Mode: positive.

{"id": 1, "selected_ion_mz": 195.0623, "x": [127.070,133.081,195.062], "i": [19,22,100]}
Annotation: Ion formula C8H12NaO4+; adduct and structure open. Another ion of the same compound would help confirm this. Retention 3.0 min.

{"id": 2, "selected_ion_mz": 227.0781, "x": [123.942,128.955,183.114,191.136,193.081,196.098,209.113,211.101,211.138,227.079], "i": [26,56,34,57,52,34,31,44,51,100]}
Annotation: Ion formula C11H12N2NaO2+; adduct and structure open. Another ion of the same compound would help confirm this. Some main peaks are unassigned, so the spectrum may be mixed. Retention 1.6 min.

{"id": 3, "selected_ion_mz": 301.1392, "x": [85.065,99.045,101.072,102.037,109.060,125.059,127.075,129.065,129.896,130.050,131.957,136.982,137.060,147.078,147.189,151.073,156.071,160.985,167.111,186.004,198.037,237.127,265.119,265.203,273.109,281.047,293.935,301.137], "i": [27,27,20,16,23,10,25,56,11,37,17,25,100,80,15,18,18,21,18,18,18,11,24,21,14,17,19,36], "assignment": ["C5H9O+","","C4H9N2O+","","C2H9N2O3+","C7H9O2+","C7H11O2+","C5H9N2O2+","","C5H8NO3+","","","C8H9O2+","","","","","","","C6H4NO6+","","","C13H17N2O4+","","C11H17N2O6+","","","C13H21N2O6+ (precursor)"]}
Annotation: Ion formula probably C13H21N2O6+. Class: Carboxylic acids and derivatives. Confidence 0.60. Retention 2.3 min.

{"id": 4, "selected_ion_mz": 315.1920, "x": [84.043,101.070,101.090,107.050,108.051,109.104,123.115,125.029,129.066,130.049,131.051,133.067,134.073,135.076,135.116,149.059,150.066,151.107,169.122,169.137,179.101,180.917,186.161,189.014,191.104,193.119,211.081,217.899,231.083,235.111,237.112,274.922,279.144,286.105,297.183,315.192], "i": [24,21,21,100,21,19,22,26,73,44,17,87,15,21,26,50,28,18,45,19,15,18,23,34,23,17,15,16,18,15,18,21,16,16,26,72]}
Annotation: Precursor loses H2O to 297.183. Small ions: 101.070 C4H9N2O+. No formula scored well. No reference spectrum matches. Retention 3.3 min.

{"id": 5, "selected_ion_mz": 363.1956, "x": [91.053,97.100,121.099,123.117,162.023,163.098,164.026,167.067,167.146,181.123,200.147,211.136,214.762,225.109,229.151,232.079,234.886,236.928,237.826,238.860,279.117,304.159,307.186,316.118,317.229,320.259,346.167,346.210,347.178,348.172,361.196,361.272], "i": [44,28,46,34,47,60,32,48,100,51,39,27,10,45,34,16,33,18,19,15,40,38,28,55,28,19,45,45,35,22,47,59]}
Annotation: Precursor loses NH3 to 346.167. Small ions: 123.117 C9H15+, 97.100 C7H13+. No formula scored well. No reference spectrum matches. Retention 4.0 min.

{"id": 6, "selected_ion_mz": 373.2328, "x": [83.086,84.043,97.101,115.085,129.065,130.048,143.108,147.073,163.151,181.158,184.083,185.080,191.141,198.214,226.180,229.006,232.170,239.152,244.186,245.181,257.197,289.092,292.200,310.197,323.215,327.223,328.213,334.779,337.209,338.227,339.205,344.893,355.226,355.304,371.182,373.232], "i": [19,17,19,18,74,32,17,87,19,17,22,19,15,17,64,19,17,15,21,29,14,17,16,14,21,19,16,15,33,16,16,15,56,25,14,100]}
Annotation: Ion formula C18H33N2O6+; adduct and structure open. Retention 3.9 min.

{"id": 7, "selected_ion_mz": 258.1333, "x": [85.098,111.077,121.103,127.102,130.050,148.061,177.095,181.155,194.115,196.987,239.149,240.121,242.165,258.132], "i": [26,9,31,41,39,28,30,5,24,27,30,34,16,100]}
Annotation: Ion formula probably C12H20NO5+. This scan alone may not settle the call. Retention 2.4 min.

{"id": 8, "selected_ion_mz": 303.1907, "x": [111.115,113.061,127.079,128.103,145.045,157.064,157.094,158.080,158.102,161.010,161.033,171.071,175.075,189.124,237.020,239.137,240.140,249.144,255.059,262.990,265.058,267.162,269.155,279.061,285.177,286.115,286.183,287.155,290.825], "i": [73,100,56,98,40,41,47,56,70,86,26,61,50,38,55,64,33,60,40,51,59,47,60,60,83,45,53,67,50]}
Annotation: Ion formula probably C14H27N2O5+. This scan alone may not settle the call. Some main peaks are unassigned, so the spectrum may be mixed. Retention 3.0 min.

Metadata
Sample origin: Homo sapiens
Acquired on: maXis
Material: skin swab, Armpit
Treatment: no beauty products
Method: C18 positive ESI, maXis Q-TOF
Time: week 1.5
Clinical group: healthy
Title: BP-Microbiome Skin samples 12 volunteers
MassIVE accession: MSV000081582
